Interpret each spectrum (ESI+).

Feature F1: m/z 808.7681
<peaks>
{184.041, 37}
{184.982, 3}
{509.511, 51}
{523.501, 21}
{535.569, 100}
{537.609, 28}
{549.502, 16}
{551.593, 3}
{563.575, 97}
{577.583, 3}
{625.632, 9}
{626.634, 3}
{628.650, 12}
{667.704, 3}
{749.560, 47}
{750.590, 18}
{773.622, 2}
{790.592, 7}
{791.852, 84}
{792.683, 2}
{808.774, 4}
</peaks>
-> Tentative composition C51H102NO5+. A better scan would help confirm this. Retention 4190 s.

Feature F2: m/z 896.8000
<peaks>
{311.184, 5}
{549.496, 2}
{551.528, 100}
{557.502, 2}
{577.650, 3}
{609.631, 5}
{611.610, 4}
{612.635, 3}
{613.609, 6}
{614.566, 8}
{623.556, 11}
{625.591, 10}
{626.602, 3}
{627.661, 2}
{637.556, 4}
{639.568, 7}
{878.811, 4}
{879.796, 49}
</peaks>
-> Tentative composition C58H106NO5+. Retention 4199 s.

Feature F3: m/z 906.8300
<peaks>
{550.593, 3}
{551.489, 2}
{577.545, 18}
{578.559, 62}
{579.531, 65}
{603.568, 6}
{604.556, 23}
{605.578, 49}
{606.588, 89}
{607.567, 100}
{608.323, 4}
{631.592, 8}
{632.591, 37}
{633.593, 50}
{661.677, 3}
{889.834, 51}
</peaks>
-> Tentative composition C57H110NO6+. What was isolated is the M+2 isotope of that ion. Retention 4201 s.

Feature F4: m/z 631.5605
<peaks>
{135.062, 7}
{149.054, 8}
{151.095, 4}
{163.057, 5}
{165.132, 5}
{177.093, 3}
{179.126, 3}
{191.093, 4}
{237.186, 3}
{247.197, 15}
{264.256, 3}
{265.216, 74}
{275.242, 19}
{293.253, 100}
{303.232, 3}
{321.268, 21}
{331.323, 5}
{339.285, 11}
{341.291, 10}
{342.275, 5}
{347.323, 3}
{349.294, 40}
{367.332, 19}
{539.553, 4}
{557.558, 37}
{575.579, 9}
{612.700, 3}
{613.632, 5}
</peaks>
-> Composition C41H75O4+; not identified further. A better scan would help confirm this. Retention 4204 s.

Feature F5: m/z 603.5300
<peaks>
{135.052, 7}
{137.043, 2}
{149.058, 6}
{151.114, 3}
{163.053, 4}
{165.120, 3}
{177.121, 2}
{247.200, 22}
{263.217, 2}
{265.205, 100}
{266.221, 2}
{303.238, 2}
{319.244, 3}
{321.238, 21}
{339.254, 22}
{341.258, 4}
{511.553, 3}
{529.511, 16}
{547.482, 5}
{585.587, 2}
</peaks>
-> Tentative composition C39H71O4+. A better scan would help confirm this. Some main peaks are unassigned, so the spectrum may be mixed. Retention 4205 s.

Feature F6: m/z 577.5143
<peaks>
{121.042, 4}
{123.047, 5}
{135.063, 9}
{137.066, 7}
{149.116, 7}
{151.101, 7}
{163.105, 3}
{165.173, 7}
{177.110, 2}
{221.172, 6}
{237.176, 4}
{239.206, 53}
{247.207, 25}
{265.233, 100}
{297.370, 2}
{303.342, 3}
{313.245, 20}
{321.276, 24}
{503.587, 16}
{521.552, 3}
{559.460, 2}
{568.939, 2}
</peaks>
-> Composition C37H69O4+; not identified further. A better scan would help confirm this. Retention 4209 s.

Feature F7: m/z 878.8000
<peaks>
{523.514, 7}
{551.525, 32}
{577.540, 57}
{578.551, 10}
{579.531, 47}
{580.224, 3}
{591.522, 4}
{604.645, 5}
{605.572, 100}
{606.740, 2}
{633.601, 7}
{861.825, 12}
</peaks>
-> Tentative composition C55H106NO6+. What was isolated is the M+2 isotope of that ion. Retention 4210 s.

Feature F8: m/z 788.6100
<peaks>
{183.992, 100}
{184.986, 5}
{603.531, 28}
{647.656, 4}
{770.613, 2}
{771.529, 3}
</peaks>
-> Tentative composition C44H87NO8P+. A better scan would help confirm this. Retention 4211 s.

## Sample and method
Organism or sample type: Homo sapiens
Mass spectrometer: LTQ Orbitrap Velos
Preparation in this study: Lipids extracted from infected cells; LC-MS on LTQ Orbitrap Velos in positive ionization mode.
Sample: material: cells; time: 60 h post-infection; dose: MOI 5; strain: 2B4; method: lipidomics, positive ionization, LTQ Orbitrap Velos; treatment: icSARS-CoV delta ORF6 mutant infection
Title: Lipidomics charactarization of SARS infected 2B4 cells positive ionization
Keywords: proteomics
Accession: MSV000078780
